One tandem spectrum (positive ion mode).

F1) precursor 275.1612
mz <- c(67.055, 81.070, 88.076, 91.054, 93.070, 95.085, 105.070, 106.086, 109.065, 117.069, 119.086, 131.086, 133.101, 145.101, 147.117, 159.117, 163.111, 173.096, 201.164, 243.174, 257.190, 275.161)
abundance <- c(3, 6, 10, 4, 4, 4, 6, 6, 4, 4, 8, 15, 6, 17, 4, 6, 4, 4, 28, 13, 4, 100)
By mass alone: 163.111 C11H15O+, 147.117 C11H15+, 133.101 C10H13+, 119.086 C9H11+, 109.065 C7H9O+, 106.086 C4H12NO2+, 105.070 C8H9+, 95.085 C7H11+, 93.070 C7H9+, 91.054 C7H7+, 88.076 C4H10NO+, 81.070 C6H9+, 67.055 C5H7+. It comes off at 6.0 min.

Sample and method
Organism or sample type: Mus musculus
Instrument: Q Exactive
Preparation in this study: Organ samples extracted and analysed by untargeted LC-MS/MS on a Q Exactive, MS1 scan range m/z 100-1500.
Sample: material: trachea; sex: female
Study: ABX 3D Mouse Plates 22-28
Keywords: 3DMouse
